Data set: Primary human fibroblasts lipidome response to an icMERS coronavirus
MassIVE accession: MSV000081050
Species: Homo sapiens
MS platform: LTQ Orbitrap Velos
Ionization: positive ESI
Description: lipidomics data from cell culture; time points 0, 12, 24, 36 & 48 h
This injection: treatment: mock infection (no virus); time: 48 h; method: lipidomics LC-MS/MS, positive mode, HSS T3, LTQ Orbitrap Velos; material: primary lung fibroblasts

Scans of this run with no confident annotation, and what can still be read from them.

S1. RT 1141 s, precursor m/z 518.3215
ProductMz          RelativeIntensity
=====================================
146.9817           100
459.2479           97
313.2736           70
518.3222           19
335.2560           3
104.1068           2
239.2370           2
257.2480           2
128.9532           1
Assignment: Ion C24H50NNaO7P+, likely [M+Na]+ of C24H50NO7P; structure open. Class: Glycerophospholipids.
Peaks:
518.3222: C24H50NNaO7P+ (precursor)
459.2479: C21H41NaO7P+ (loss of C3H9N)
313.2736: C19H37O3+
146.9817: C2H5NaO4P+

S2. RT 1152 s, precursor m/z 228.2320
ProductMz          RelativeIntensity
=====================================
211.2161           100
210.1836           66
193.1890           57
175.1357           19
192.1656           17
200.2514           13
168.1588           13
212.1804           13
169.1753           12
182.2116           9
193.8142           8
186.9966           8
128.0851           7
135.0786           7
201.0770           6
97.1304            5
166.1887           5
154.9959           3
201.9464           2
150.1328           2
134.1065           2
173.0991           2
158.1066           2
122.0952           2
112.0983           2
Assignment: Ion formula probably C14H30NO+. Much of the strong signal is not assigned to this ion.

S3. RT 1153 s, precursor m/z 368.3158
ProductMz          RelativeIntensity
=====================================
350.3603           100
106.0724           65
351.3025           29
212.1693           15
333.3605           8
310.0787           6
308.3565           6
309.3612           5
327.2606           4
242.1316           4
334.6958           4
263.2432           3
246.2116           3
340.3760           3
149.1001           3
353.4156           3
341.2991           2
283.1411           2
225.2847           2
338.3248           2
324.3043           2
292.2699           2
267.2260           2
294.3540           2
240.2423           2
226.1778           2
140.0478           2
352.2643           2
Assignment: Ion formula C22H42NO3+; adduct and structure open. This scan alone may not settle the call. Much of the strong signal is not assigned to this ion.

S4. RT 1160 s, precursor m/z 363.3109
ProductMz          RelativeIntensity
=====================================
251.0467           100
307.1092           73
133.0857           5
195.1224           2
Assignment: Ion formula probably C20H43O5+. This scan alone may not settle the call. Much of the strong signal is not assigned to this ion.

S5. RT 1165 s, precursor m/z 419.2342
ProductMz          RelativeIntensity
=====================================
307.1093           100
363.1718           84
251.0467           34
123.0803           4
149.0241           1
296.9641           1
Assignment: Tentatively CC(C)(C)c1ccc(OP(=O)(O)Oc2ccccc2C(C)(C)C)c(C(C)(C)C)c1 or a related isomer (C24H35O4P, [M+H]+). Class: Organic phosphoric acids and derivatives.
Peaks:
363.1718: C20H28O4P+ (loss of C4H8)
307.1093: C16H20O4P+
251.0467: C12H12O4P+
Ranked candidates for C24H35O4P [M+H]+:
CC(C)(C)c1ccc(OP(=O)(O)Oc2ccccc2C(C)(C)C)c(C(C)(C)C)c1 (0.11)
CC(C)(C)c1ccc(OP(=O)(O)Oc2ccc(C(C)(C)C)cc2C(C)(C)C)cc1 (in silico) (0.05)
other (0.84)

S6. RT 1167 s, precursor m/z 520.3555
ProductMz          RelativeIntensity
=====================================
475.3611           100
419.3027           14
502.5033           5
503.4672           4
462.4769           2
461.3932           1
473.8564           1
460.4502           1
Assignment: Ion formula probably C30H51NO4P+. This scan alone may not settle the call.

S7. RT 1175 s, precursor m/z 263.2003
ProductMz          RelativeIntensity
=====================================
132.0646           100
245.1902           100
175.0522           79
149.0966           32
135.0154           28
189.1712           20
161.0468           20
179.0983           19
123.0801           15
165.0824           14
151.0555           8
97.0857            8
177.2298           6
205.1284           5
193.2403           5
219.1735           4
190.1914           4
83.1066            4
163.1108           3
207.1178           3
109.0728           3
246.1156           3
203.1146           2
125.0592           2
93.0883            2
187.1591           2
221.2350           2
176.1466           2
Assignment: Ion formula probably C17H27O2+. Much of the strong signal is not assigned to this ion.

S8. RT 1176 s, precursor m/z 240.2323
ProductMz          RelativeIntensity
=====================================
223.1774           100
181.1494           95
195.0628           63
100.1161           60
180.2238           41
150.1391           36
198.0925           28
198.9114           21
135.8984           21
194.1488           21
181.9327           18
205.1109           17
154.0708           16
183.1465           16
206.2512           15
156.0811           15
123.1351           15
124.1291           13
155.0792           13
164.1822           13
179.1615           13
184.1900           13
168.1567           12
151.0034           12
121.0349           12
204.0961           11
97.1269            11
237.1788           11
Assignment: Ion formula probably C15H30NO+. This scan alone may not settle the call. Much of the strong signal is not assigned to this ion.
